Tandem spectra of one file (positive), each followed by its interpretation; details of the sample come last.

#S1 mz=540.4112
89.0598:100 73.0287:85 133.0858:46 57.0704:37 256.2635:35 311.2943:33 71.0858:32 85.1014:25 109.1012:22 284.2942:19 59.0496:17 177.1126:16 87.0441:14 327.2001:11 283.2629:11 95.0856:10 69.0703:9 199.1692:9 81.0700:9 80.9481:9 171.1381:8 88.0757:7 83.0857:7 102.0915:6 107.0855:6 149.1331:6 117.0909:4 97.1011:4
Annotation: Ion formula probably C27H58NO9+. Confidence 0.80. RT 337 s.
Assigned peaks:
  327.2001 = C14H31O8+
  284.2942 = C18H38NO+
  283.2629 = C18H35O2+
  256.2635 = C16H34NO+
  199.1692 = C12H23O2+
  177.1126 = C8H17O4+
  171.1381 = C10H19O2+
  149.1331 = C11H17+
  133.0858 = C6H13O3+
  117.0909 = C6H13O2+
  109.1012 = C8H13+
  107.0855 = C8H11+
  97.1011 = C7H13+
  95.0856 = C7H11+
  89.0598 = C4H9O2+
  87.0441 = C4H7O2+
  85.1014 = C6H13+
  83.0857 = C6H11+
  81.0700 = C6H9+
  73.0287 = C3H5O2+
  71.0858 = C5H11+
  69.0703 = C5H9+
  59.0496 = C3H7O+
  57.0704 = C4H9+

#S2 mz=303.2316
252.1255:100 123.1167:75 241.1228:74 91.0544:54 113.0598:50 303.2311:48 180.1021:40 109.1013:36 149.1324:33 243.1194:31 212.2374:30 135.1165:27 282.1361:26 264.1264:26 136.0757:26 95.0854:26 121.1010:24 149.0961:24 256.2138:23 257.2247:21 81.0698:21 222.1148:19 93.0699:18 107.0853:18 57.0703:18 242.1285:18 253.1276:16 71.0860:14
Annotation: Composition C20H31O2+; not identified further. Confidence 0.98. RT 337 s.
Assigned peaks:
  303.2311 = precursor
  257.2247 = C19H29+ loss of CH2O2
  149.1324 = C11H17+
  149.0961 = C10H13O+
  135.1165 = C10H15+
  123.1167 = C9H15+
  113.0598 = C6H9O2+
  109.1013 = C8H13+
  107.0853 = C8H11+
  95.0854 = C7H11+
  93.0699 = C7H9+
  91.0544 = C7H7+
  81.0698 = C6H9+
  71.0860 = C5H11+
  57.0703 = C4H9+
Ranked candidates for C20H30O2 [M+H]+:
  C=CC1(C)C=C2CCC3C(C)(C(=O)O)CCCC3(C)C2CC1: 0.07
  (5xi,9xi,13alpha)-Pimara-7,15-dien-18-oic acid, C=CC1(C)CCC2C(=CCC3C(C)(C(=O)O)CCCC23C)C1: 0.06
  C=CC1CC2C(C)(C(=O)O)CCCC2(C)C2CCC(C)=CC12: 0.03
  not listed: 0.84

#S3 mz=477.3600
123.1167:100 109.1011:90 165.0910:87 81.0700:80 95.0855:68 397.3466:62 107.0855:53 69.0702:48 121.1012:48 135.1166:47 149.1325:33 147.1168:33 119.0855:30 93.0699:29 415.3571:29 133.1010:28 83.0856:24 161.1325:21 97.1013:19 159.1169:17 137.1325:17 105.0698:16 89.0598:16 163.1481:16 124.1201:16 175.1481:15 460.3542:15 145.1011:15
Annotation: Likely formula C29H48O5 ([M+H]+, ion C29H49O5+). Likely class: Prenol lipids. This scan alone may not settle the call. Confidence 0.79. RT 339 s.
Assigned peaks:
  460.3542 = C29H48O4+•
  415.3571 = C28H47O2+ loss of CH2O3
  397.3466 = C28H45O+ loss of CH4O4
  175.1481 = C13H19+
  165.0910 = C10H13O2+
  163.1481 = C12H19+
  161.1325 = C12H17+
  159.1169 = C12H15+
  149.1325 = C11H17+
  147.1168 = C11H15+
  145.1011 = C11H13+
  137.1325 = C10H17+
  135.1166 = C10H15+
  133.1010 = C10H13+
  123.1167 = C9H15+
  119.0855 = C9H11+
  109.1011 = C8H13+
  107.0855 = C8H11+
  105.0698 = C8H9+
  97.1013 = C7H13+
  95.0855 = C7H11+
  93.0699 = C7H9+
  83.0856 = C6H11+
  81.0700 = C6H9+
  69.0702 = C5H9+
Ranked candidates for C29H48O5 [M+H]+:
  CC1=C(C)C(=O)C(CCC(C)(O)CCCC(C)CCCC(C)CCCC(C)C(=O)O)=C(C)C1=O: 0.16
  not listed: 0.84

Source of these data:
Sample origin: Rattus norvegicus
Acquired on: Q Exactive
Run details: material: feces
Dataset: ONR RatStudy
Keywords: Sleep Deprivation
Repository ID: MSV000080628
